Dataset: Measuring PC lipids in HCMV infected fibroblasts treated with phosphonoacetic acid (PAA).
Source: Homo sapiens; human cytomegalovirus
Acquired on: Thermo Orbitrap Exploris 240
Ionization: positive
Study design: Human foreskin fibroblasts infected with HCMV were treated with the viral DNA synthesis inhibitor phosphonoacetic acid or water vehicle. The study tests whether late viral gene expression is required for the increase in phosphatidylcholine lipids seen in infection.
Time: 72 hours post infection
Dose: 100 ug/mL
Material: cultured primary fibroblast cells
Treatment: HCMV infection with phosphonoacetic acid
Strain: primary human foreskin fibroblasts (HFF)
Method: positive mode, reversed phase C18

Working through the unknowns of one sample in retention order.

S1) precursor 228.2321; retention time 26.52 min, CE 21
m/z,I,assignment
228.232,100,C14H30NO+ precursor
168.175,8,C11H22N+ (C3H8O lost)
75.974,3,
59.915,3,
Assignment: Ion formula probably C14H30NO+.

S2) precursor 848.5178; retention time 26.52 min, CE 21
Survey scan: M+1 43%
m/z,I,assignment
848.516,100,C46H74NO13+ precursor
133.086,21,
105.070,19,C8H9+
225.127,13,C16H17O+
480.941,10,
263.825,9,
487.140,9,
440.177,8,
166.173,7,
Assignment: Ion formula probably C46H74NO13+. This scan alone may not settle the call.

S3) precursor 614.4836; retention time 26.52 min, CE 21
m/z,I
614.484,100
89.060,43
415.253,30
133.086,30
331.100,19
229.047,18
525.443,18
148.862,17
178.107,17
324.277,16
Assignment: Ion formula probably C31H68NO10+.

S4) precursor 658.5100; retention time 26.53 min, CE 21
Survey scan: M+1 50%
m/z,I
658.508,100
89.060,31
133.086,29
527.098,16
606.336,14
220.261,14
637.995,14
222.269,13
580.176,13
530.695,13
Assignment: Ion formula probably C33H72NO11+.

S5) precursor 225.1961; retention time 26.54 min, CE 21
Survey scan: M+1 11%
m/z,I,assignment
225.196,100,C13H25N2O+ precursor
100.112,6,C6H14N+
102.127,3,C6H16N+
115.885,1,
Assignment: Ion C13H25N2O+, likely [M+H]+ of C13H24N2O; structure open.
Candidates for C13H24N2O [M+H]+, with the chance of each: Dicyclohexylurea, O=C(NC1CCCCC1)NC1CCCCC1: 0.36; other: 0.64

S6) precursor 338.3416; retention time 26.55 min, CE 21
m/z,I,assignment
338.342,100,C22H44NO+ precursor
256.263,7,C16H34NO+ (C6H10 lost)
202.066,3,
95.086,2,C7H11+
145.068,2,
173.898,2,
Assignment: Ion formula probably C22H44NO+.
Candidates for C22H43NO [M+H]+, with the chance of each: N-cyclohexylhexadecanamide, CCCCCCCCCCCCCCCC(=O)NC1CCCCC1: 0.37; other: 0.63

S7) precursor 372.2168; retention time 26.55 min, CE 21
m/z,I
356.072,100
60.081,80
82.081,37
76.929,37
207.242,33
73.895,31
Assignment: Ion formula probably C22H30NO4+. This scan alone may not settle the call.

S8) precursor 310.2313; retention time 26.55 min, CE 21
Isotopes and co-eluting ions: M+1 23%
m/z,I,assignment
310.231,100,C17H32N3S+ precursor
207.186,47,C13H23N2+
203.085,24,
125.107,22,C7H13N2+
120.835,4,
269.843,4,
181.090,4,
65.914,3,
85.037,3,
Assignment: [M+H]+ of C17H31N3S; best candidate, uncertain: N,N'-dicyclohexylthiomorpholine-4-carboximidamide, C1CCC(N=C(NC2CCCCC2)N2CCSCC2)CC1. This scan alone may not settle the call.
Candidates for C17H31N3S [M+H]+, with the chance of each: N,N'-dicyclohexylthiomorpholine-4-carboximidamide, C1CCC(N=C(NC2CCCCC2)N2CCSCC2)CC1: 0.52; other: 0.48

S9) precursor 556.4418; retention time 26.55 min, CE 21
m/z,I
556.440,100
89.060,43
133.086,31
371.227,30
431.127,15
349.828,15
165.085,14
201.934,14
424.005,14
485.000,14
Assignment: Ion formula probably C28H62NO9+.

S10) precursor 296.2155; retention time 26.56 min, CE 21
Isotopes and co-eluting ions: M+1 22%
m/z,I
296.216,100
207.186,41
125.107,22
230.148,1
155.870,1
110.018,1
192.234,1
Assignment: Tentative formulas, best first: C16H30N3S+ (70% of fragment height). The first would be C16H29N3S as [M+H]+. If C16H30N3S+: peaks explained: 207.186 C13H23N2+, 125.107 C7H13N2+.

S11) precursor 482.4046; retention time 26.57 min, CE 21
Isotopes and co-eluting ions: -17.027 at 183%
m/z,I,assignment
482.405,100,C25H56NO7+ precursor
283.175,84,C12H27O7+
133.086,44,
89.060,40,
465.380,35,C25H53O7+ (NH3 lost)
58.044,19,
414.171,19,
398.773,18,
401.242,18,
63.932,17,
Assignment: Ion C25H56NO7+, likely [M+NH4]+ of C25H52O7; structure open. Likely class: Organooxygen compounds.
Candidates for C25H52O7 [M+NH4]+, with the chance of each: CCCCCCCCCCCCCOCCOCCOCCOCCOCCOCCO: 0.22; CCCCCCCCCCCC(C)OCCOCCOCCOCCOCCOCCO (in silico): 0.10; other: 0.68

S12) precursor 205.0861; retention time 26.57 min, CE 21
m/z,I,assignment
149.023,100,C8H5O3+ (C4H8 lost)
84.960,12,
90.977,9,
57.070,9,C4H9+
177.063,8,
181.023,7,
186.928,7,
52.017,7,
Assignment: Ion formula probably C12H13O3+.
Candidates for C12H14O4 [M+H-H2O]+, with the chance of each: Diethyl phthalate, CCOC(=O)c1ccccc1C(=O)OCC: 0.30; other: 0.70

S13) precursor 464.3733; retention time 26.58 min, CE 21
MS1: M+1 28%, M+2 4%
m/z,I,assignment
74.096,100,C4H12N+
464.373,9,C28H50NO4+ precursor
171.138,3,
400.192,3,
240.292,3,
135.871,2,
129.991,2,
183.997,2,
Assignment: Ion formula probably C28H50NO4+.

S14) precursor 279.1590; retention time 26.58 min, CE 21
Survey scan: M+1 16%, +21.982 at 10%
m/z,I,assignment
149.023,100,C8H5O3+
167.034,38,C8H7O4+
57.070,9,C4H9+
279.158,8,C16H23O4+ precursor
71.086,4,
189.958,3,
164.047,3,
Assignment: [M+H]+ of C16H22O4; best candidate, uncertain: MEHP, CCCCC(CC)COC(=O)c1ccccc1C(=O)O. Likely class: Benzene and substituted derivatives.
Candidates for C16H22O4 [M+H]+, with the chance of each: MEHP, CCCCC(CC)COC(=O)c1ccccc1C(=O)O: 0.67; Octyl hydrogen phthalate, CCCCCCCCOC(=O)c1ccccc1C(=O)O: 0.04; other: 0.29

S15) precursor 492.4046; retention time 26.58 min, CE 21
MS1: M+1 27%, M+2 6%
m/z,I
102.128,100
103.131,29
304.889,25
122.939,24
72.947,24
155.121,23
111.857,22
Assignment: Ion formula probably C30H54NO4+. This scan alone may not settle the call. Much of the strong signal is not assigned to this ion.
